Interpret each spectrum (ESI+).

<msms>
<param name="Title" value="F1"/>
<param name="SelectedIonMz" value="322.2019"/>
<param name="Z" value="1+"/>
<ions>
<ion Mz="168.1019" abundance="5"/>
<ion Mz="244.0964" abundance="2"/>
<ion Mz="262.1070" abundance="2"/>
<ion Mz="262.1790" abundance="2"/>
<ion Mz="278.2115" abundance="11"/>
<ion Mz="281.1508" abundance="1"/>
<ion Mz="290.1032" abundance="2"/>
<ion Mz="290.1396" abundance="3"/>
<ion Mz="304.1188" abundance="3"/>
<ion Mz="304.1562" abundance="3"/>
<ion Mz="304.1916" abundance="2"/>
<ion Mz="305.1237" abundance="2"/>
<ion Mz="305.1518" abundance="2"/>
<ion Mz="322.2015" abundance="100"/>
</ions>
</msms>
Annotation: Best ion formula, uncertain: C18H28NO4+. This scan alone may not settle the call. RT = 219 s

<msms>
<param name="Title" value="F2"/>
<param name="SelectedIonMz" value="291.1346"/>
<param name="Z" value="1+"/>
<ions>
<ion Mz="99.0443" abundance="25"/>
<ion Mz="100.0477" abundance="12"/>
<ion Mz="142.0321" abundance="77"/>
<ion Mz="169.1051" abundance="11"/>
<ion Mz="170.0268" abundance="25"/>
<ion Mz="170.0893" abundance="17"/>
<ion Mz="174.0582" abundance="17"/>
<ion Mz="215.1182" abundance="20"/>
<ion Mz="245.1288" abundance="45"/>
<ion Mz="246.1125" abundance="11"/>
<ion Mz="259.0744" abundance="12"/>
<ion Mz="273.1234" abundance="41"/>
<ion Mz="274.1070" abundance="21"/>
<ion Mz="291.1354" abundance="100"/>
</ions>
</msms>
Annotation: Best ion formula, uncertain: C15H19N2O4+. RT = 210 s

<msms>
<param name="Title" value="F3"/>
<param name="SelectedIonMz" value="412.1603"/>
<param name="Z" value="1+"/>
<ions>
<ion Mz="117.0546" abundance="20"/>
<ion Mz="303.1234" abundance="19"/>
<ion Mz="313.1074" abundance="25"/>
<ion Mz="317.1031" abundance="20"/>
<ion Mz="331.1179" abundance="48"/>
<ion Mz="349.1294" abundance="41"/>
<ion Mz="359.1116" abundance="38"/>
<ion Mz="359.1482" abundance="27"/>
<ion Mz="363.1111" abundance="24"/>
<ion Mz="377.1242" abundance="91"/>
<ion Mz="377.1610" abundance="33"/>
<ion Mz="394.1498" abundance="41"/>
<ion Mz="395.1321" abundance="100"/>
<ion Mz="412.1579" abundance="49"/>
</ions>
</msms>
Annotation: The ion is C19H26NO9+. RT = 211 s.
Assigned peaks: m/z 412.1579 C19H26NO9+ (precursor); m/z 394.1498 C19H24NO8+ (loss of H2O); m/z 377.1242 C19H21O8+ (loss of H2O + NH3); m/z 359.1116 C19H19O7+ (loss of 2 H2O + NH3); m/z 349.1294 C18H21O7+ (loss of CH5NO2); m/z 331.1179 C18H19O6+ (loss of CH7NO3); m/z 317.1031 C17H17O6+ (loss of C2H9NO3); m/z 313.1074 C18H17O5+ (loss of CH9NO4); m/z 303.1234 C17H19O5+; m/z 117.0546 C5H9O3+

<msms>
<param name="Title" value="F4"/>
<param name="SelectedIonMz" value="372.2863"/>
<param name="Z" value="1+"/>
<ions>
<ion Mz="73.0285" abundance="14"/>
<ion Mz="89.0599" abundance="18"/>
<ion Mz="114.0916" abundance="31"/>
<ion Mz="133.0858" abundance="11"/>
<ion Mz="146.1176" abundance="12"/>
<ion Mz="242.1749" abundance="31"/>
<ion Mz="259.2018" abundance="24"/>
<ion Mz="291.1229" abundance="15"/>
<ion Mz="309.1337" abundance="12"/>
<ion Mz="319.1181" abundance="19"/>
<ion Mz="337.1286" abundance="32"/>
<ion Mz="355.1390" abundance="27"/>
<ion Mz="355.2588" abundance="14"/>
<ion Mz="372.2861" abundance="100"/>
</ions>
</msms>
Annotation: Likely formula C19H37N3O4 ([M+H]+, ion C19H38N3O4+). RT = 217 s

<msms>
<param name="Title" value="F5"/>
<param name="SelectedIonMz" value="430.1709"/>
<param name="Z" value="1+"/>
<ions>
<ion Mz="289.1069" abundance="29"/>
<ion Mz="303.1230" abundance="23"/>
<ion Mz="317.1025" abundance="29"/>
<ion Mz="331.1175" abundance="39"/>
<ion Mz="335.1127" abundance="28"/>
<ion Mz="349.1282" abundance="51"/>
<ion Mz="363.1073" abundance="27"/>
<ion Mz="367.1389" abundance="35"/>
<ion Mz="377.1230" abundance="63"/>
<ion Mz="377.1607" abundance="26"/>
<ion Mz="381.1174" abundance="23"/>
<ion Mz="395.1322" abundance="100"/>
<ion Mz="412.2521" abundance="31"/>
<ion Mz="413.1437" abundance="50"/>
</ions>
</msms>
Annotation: Likely formula C19H24O10 ([M+NH4]+, ion C19H28NO10+). RT = 220 s.
Assigned peaks: m/z 413.1437 C19H25O10+ (loss of NH3); m/z 381.1174 C18H21O9+ (loss of CH7NO); m/z 377.1230 C19H21O8+ (loss of 2 H2O + NH3); m/z 367.1389 C18H23O8+ (loss of CH5NO2); m/z 363.1073 C18H19O8+ (loss of CH9NO2); m/z 349.1282 C18H21O7+ (loss of CH7NO3); m/z 335.1127 C17H19O7+ (loss of C2H9NO3); m/z 331.1175 C18H19O6+ (loss of CH9NO4); m/z 317.1025 C17H17O6+; m/z 303.1230 C17H19O5+; m/z 289.1069 C16H17O5+

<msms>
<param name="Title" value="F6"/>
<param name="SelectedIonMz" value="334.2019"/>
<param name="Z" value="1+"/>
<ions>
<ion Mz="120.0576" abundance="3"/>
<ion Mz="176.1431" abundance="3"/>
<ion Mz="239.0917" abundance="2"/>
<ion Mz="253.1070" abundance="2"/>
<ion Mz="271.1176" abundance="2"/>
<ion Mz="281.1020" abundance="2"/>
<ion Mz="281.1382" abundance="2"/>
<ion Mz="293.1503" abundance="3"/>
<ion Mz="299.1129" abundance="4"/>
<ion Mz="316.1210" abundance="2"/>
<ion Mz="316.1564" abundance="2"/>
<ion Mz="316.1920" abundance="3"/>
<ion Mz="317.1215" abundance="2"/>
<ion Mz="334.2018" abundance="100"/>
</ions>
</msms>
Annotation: Likely formula C19H27NO4 ([M+H]+, ion C19H28NO4+). This scan alone may not settle the call. RT = 219 s.
Assigned peaks: m/z 334.2018 C19H28NO4+ (precursor); m/z 316.1920 C19H26NO3+ (loss of H2O); m/z 176.1431 C12H18N+; m/z 120.0576 C8H8O+•
Ranked candidates for C19H27NO4 [M+H]+: Drotebanol, COc1ccc2c(c1OC)C13CCN(C)C(C2)C1(O)CCC(O)C3 0.37; none of these 0.63

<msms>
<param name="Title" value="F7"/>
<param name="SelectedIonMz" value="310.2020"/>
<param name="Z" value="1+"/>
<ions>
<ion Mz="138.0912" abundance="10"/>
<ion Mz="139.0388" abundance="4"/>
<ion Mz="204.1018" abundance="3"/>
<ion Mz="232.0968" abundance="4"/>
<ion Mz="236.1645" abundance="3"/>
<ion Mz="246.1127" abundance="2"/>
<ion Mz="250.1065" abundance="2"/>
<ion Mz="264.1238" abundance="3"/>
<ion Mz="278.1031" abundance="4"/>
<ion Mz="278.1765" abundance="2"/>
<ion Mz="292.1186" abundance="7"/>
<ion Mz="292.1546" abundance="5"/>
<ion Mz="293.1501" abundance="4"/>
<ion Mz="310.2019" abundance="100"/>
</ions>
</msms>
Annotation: Best ion formula, uncertain: C17H28NO4+. RT = 221 s

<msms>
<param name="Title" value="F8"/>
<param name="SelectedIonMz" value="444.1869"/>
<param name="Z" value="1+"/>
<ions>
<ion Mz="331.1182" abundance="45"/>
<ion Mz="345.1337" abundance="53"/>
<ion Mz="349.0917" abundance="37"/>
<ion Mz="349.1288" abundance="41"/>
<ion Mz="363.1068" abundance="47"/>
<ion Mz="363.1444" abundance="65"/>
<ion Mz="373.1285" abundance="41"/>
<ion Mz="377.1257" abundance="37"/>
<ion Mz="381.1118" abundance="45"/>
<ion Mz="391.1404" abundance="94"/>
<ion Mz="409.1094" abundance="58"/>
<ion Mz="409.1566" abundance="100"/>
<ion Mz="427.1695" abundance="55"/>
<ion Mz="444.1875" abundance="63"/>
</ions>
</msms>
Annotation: Likely formula C20H26O10 ([M+NH4]+, ion C20H30NO10+). RT = 221 s.
Assigned peaks: m/z 444.1875 C20H30NO10+ (precursor); m/z 391.1404 C20H23O8+ (loss of 2 H2O + NH3); m/z 373.1285 C20H21O7+ (loss of H9NO3); m/z 363.1444 C19H23O7+ (loss of CH7NO3); m/z 363.1068 C18H19O8+ (loss of C2H11NO2); m/z 349.1288 C18H21O7+ (loss of C2H9NO3); m/z 349.0917 C17H17O8+ (loss of C3H13NO2); m/z 345.1337 C19H21O6+ (loss of CH9NO4); m/z 331.1182 C18H19O6+

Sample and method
Listed for the study as a whole: environmental samples, Synechococcus
Instrument: Q Exactive
Method: positive mode, Q Exactive, MS2 DDA
Material: marine DOM extract with 5 ug/mL algae extract added
Study: DOM LCMS Interlab Ring Trial - Lab 2
Keywords: Interlab DOM LCMS ring trial
